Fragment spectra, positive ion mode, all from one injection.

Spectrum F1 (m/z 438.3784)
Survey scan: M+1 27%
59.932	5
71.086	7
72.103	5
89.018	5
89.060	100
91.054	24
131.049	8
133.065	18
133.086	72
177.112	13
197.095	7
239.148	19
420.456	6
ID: Likely formula C23H48O6 ([M+NH4]+, ion C23H52NO6+). Likely class: Organooxygen compounds. Estimated probability 0.89. RT = 24.4 min Energy setting: 30.
Ranked candidates for C23H48O6 [M+NH4]+: 2-[2-[2-[2-(2-tridecoxyethoxy)ethoxy]ethoxy]ethoxy]ethanol, CCCCCCCCCCCCCOCCOCCOCCOCCOCCO: 0.19; CCCCCCCCCCCC(C)OCCOCCOCCOCCOCCO (in silico): 0.13; something else: 0.68
Peaks: 239.148: C10H23O6+; 133.065: C9H9O+; 91.054: C7H7+; 71.086: C5H11+

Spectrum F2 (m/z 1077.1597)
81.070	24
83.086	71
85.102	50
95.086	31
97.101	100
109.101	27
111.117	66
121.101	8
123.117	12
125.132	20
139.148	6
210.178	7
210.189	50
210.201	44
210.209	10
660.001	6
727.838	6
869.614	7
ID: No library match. Formula: undetermined. Low-mass fragments fit 139.148 C10H19+, 125.132 C9H17+, 123.117 C9H15+, 121.101 C9H13+, 111.117 C8H15+, 109.101 C8H13+, 97.101 C7H13+, 95.086 C7H11+, 85.102 C6H13+, 83.086 C6H11+, 81.070 C6H9+. RT = 24.5 min Energy setting: 30.

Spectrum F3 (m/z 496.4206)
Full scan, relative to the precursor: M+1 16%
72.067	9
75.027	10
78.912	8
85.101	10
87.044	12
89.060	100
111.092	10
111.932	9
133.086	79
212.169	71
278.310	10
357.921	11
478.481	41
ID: Tentative composition C26H58NO7+. The call may need more than this one scan. Estimated probability 0.80. RT = 24.4 min Energy setting: 30.
Ranked candidates for C26H54O7 [M+NH4]+: 3,6,9,12,15,18-Hexaoxadotriacontan-1-ol, CCCCCCCCCCCCCCOCCOCCOCCOCCOCCOCCO: 0.20; CCCCCCCCCCCCC(C)OCCOCCOCCOCCOCCOCCO (in silico): 0.03; something else: 0.77
Peaks: 87.044: C4H7O2+; 85.101: C6H13+

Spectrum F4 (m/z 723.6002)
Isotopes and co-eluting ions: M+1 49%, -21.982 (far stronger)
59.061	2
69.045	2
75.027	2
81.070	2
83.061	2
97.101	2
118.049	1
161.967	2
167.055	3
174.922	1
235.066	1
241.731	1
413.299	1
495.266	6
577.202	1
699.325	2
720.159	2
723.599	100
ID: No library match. Formula: undetermined. Low-mass fragments fit 97.101 C7H13+, 83.061 C4H7N2+, 81.070 C6H9+, 69.045 C3H5N2+, 59.061 C2H7N2+. RT = 24.4 min Energy setting: 30.

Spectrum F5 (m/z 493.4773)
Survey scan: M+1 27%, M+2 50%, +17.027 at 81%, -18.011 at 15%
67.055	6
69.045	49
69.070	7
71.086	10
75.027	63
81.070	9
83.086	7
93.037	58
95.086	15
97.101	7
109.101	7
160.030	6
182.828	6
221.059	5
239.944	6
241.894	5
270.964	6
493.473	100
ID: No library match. Formula: undetermined. Low-mass fragments fit 109.101 C8H13+, 97.101 C7H13+, 95.086 C7H11+, 83.086 C6H11+, 81.070 C6H9+, 69.070 C5H9+, 69.045 C3H5N2+, 67.055 C5H7+. RT = 24.5 min Energy setting: 30.

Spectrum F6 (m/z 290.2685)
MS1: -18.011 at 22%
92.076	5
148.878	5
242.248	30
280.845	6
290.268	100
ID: Tentative composition C16H36NO3+. Estimated probability 0.89. RT = 24.4 min Energy setting: 30.
Peaks: 290.268: C16H36NO3+ precursor; 242.248: C15H32NO+ loss of CH4O2

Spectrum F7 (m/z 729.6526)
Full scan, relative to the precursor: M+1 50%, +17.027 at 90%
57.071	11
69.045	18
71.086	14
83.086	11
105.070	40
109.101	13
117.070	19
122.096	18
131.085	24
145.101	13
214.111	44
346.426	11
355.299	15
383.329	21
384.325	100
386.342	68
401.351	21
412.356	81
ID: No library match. Formula: undetermined. Low-mass fragments fit 145.101 C11H13+, 131.085 C10H11+, 122.096 C8H12N+, 117.070 C9H9+, 109.101 C8H13+, 105.070 C8H9+, 83.086 C6H11+, 71.086 C5H11+, 69.045 C3H5N2+. RT = 24.4 min Energy setting: 30.

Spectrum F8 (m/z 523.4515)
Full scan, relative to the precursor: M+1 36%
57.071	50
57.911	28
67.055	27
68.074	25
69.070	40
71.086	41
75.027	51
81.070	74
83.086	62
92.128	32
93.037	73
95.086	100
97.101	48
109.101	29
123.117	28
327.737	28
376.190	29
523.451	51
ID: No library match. Formula: undetermined. Low-mass fragments fit 123.117 C9H15+, 109.101 C8H13+, 97.101 C7H13+, 95.086 C7H11+, 83.086 C6H11+, 81.070 C6H9+, 71.086 C5H11+, 69.070 C5H9+, 67.055 C5H7+. RT = 24.5 min Energy setting: 30.

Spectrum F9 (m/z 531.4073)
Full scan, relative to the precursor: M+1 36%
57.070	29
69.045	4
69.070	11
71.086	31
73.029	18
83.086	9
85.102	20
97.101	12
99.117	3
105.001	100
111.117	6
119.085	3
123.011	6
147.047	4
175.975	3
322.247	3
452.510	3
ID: Likely CCCCCCCCCCCCOC(=O)CCSCCC(=O)OCCCCCCC(O)CCCCC or a close isomer (C30H58O5S, [M+H]+). Likely class: Carboxylic acids and derivatives. Estimated probability 0.85. RT = 24.5 min Energy setting: 30.
Ranked candidates for C30H58O5S [M+H]+: Didodecyl 3,3'-sulphinylbispropionate, CCCCCCCCCCCCOC(=O)CC[S+]([O-])CCC(=O)OCCCCCCCCCCCC: 0.30; CCCCCCCCCCCCOC(=O)CCSCCC(=O)OCCCCCCC(O)CCCCC: 0.05; CCCCCCCCCCCCOC(=O)CCSCC(O)C(=O)OCCCCCCCCCCCC: 0.04; CC(C)CCCCCCCCCOC(=O)CC[S+]([O-])CCC(=O)OCCCCCCCCCC(C)C (in silico): 0.03; CCCCCCCCCCCCOC(=O)CCSCCC(=O)OCCCCCCCCCCCCO (in silico): 0.03; something else: 0.55
Peaks: 147.047: C6H11O2S+; 123.011: C3H7O3S+; 111.117: C8H15+; 105.001: C3H5O2S+; 97.101: C7H13+; 85.102: C6H13+; 83.086: C6H11+; 73.029: C3H5O2+; 71.086: C5H11+; 69.070: C5H9+; 57.070: C4H9+

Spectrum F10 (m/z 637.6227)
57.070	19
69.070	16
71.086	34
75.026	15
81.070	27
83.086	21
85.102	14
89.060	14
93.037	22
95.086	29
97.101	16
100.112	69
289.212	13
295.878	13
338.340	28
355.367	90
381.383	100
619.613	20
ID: Likely formula C40H80N2O3 ([M+H]+, ion C40H81N2O3+). The spectrum may be mixed. RT = 24.5 min Energy setting: 30.

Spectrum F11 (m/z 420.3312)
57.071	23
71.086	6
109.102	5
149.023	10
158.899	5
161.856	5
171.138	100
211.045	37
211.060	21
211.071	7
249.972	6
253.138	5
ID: Likely Triethylene glycol bis(2-ethylhexanoate), CCCCC(CC)C(=O)OCCOCCOCCOC(=O)C(CC)CCCC or a close isomer (C22H42O6, [M+NH4]+). Estimated probability 0.72. The spectrum may be mixed. RT = 24.4 min Energy setting: 30.
Ranked candidates for C22H42O6 [M+NH4]+: Triethylene glycol bis(2-ethylhexanoate), CCCCC(CC)C(=O)OCCOCCOCCOC(=O)C(CC)CCCC: 0.24; 2-[2-(2-octanoyloxyethoxy)ethoxy]ethyl octanoate, CCCCCCCC(=O)OCCOCCOCCOC(=O)CCCCCCC: 0.03; CCCC(CCC)C(=O)OCCOCCOCCOC(=O)C(CCC)CCC (in silico): 0.03; something else: 0.70
Peaks: 171.138: C10H19O2+; 109.102: C8H13+; 71.086: C5H11+; 57.071: C4H9+

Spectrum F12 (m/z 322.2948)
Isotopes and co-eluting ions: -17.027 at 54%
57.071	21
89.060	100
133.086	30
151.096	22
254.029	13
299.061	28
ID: [M+NH4]+ of C17H36O4; a weak lead is 2-[2-(2-undecoxyethoxy)ethoxy]ethanol, CCCCCCCCCCCOCCOCCOCCO or something close to it. Likely class: Organooxygen compounds. Estimated probability 0.52. RT = 24.4 min Energy setting: 30.
Ranked candidates for C17H36O4 [M+NH4]+: 2-[2-(2-undecoxyethoxy)ethoxy]ethanol, CCCCCCCCCCCOCCOCCOCCO: 0.38; something else: 0.62
Peaks: 151.096: C6H15O4+; 57.071: C4H9+

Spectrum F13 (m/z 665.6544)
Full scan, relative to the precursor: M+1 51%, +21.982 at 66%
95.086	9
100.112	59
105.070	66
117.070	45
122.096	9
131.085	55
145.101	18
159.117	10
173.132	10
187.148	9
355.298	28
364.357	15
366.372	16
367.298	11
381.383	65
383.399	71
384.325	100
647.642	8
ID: Likely formula C42H84N2O3 ([M+H]+, ion C42H85N2O3+). Estimated probability 0.78. RT = 24.4 min Energy setting: 30.
Ranked candidates for C42H84N2O3 [M+H]+: CCCCCCCCCCCCCCCCCC(=O)NCCCCCCNC(=O)CCCCCCCCCCC(O)CCCCCC (in silico): 0.11; something else: 0.89
Peaks: 366.372: C24H48NO+; 364.357: C24H46NO+; 187.148: C14H19+; 173.132: C13H17+; 159.117: C12H15+; 145.101: C11H13+; 131.085: C10H11+; 122.096: C8H12N+; 117.070: C9H9+; 105.070: C8H9+; 100.112: C6H14N+; 95.086: C7H11+

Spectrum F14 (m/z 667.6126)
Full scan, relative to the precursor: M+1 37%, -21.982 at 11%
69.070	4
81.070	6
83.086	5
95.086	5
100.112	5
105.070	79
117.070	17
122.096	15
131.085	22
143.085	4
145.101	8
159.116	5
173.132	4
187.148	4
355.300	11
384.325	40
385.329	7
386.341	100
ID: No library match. Formula: undetermined. Low-mass fragments fit 145.101 C11H13+, 131.085 C10H11+, 122.096 C8H12N+, 117.070 C9H9+, 105.070 C8H9+, 83.086 C6H11+, 81.070 C6H9+. RT = 24.4 min Energy setting: 30.

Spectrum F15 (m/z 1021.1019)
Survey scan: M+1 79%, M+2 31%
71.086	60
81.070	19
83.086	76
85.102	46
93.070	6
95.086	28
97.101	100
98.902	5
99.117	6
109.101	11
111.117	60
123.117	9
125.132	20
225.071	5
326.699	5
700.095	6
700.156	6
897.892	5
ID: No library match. Formula: undetermined. Low-mass fragments fit 125.132 C9H17+, 123.117 C9H15+, 111.117 C8H15+, 109.101 C8H13+, 99.117 C7H15+, 97.101 C7H13+, 95.086 C7H11+, 93.070 C7H9+, 85.102 C6H13+, 83.086 C6H11+, 81.070 C6H9+, 71.086 C5H11+. RT = 24.4 min Energy setting: 30.

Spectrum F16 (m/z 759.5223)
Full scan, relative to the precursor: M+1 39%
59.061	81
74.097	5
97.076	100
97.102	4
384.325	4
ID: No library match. Formula: undetermined. Low-mass fragments fit 97.076 C5H9N2+, 74.097 C4H12N+. RT = 24.4 min Energy setting: 30.

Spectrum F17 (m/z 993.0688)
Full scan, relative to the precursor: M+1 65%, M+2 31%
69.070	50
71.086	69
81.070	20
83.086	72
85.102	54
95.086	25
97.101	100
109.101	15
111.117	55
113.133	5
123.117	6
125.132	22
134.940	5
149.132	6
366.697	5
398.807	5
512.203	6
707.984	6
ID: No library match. Formula: undetermined. Low-mass fragments fit 125.132 C9H17+, 123.117 C9H15+, 111.117 C8H15+, 109.101 C8H13+, 97.101 C7H13+, 95.086 C7H11+, 85.102 C6H13+, 83.086 C6H11+, 81.070 C6H9+, 71.086 C5H11+, 69.070 C5H9+. RT = 24.5 min Energy setting: 30.

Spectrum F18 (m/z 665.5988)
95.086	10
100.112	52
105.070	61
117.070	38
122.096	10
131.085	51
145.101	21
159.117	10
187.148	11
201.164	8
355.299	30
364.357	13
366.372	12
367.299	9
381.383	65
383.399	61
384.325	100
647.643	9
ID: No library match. Formula: undetermined. Low-mass fragments fit 159.117 C12H15+, 145.101 C11H13+, 131.085 C10H11+, 122.096 C8H12N+, 117.070 C9H9+, 105.070 C8H9+, 100.112 C6H14N+, 95.086 C7H11+. The spectrum may be mixed. RT = 24.4 min Energy setting: 30.

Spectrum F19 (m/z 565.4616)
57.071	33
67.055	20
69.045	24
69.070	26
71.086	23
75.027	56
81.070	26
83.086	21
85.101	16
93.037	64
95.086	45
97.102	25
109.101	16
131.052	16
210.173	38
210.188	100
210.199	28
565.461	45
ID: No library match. Formula: undetermined. Low-mass fragments fit 109.101 C8H13+, 97.102 C7H13+, 95.086 C7H11+, 85.101 C6H13+, 83.086 C6H11+, 81.070 C6H9+, 71.086 C5H11+, 69.070 C5H9+, 69.045 C3H5N2+. The spectrum may be mixed. RT = 24.4 min Energy setting: 30.

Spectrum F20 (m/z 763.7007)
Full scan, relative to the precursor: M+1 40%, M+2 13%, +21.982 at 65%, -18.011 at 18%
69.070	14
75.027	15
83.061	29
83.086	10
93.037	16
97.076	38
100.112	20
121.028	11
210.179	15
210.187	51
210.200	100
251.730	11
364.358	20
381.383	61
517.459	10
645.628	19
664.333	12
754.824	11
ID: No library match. Formula: undetermined. Low-mass fragments fit 100.112 C6H14N+, 97.076 C5H9N2+, 83.086 C6H11+, 83.061 C4H7N2+, 69.070 C5H9+. RT = 24.4 min Energy setting: 30.

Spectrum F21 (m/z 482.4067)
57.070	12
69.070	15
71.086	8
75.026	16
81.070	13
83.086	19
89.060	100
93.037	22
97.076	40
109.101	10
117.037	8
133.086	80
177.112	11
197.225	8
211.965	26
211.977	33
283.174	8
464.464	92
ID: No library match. Formula: undetermined. Low-mass fragments fit 133.086 C6H13O3+, 109.101 C8H13+, 97.076 C5H9N2+, 89.060 C4H9O2+, 83.086 C6H11+, 81.070 C6H9+, 71.086 C5H11+, 69.070 C5H9+. Commonly read as 133.086 (polyethylene glycol unit), 89.060 (polyethylene glycol unit), though other structures fit. The spectrum may be mixed. RT = 24.4 min Energy setting: 30.

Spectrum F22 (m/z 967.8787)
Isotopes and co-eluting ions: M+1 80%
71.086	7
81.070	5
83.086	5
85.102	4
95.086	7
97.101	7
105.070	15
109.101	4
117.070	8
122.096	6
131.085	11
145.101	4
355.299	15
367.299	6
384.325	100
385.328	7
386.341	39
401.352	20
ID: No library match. Formula: undetermined. Low-mass fragments fit 131.085 C10H11+, 122.096 C8H12N+, 117.070 C9H9+, 105.070 C8H9+, 97.101 C7H13+, 95.086 C7H11+, 83.086 C6H11+, 71.086 C5H11+. RT = 24.4 min Energy setting: 30.

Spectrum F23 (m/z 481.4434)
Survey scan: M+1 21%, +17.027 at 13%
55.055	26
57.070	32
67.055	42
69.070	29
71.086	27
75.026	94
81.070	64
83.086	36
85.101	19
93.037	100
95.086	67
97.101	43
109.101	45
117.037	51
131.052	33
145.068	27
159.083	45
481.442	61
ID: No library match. Candidate ion formulas, none certain: C31H61OS+, score 0.31. Low-mass fragments fit 109.101 C8H13+, 97.101 C7H13+, 95.086 C7H11+, 85.101 C6H13+, 83.086 C6H11+, 81.070 C6H9+, 71.086 C5H11+, 69.070 C5H9+, 67.055 C5H7+. RT = 24.4 min Energy setting: 30.

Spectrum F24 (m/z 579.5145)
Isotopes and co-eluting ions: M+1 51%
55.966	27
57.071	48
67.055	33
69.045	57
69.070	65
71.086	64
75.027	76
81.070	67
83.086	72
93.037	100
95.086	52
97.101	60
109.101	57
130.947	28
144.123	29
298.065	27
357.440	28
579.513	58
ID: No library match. Formula: undetermined. Low-mass fragments fit 109.101 C8H13+, 97.101 C7H13+, 95.086 C7H11+, 83.086 C6H11+, 81.070 C6H9+, 71.086 C5H11+, 69.045 C3H5N2+, 67.055 C5H7+. RT = 24.4 min Energy setting: 30.

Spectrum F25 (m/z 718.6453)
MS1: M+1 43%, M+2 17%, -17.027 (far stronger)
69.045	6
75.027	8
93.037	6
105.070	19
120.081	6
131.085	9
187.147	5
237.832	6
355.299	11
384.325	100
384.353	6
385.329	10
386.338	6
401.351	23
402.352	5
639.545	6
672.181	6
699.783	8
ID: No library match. Formula: undetermined. Low-mass fragments fit 131.085 C10H11+, 120.081 C8H10N+, 105.070 C8H9+, 69.045 C3H5N2+. RT = 24.4 min Energy setting: 30.

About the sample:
Instrument: Thermo Q Exactive HF-X Orbitrap
Preparation in this study: Plasma fractionated by FPLC (Superose 6); lipids extracted with MTBE/methanol/water with SPLASH internal standard; reversed-phase C30 LC-MS, Q Exactive HF-X, polarity switching, 200-1400 m/z.
Run type: pooled QC
Method: reversed phase C30, polarity switching
This injection: sec fraction: QC Pool; material: Blood (plasma); chromatography: Reversed phase; Thermo Accucore C30 (150 x 2.1 mm, 2.6 µm)
Title: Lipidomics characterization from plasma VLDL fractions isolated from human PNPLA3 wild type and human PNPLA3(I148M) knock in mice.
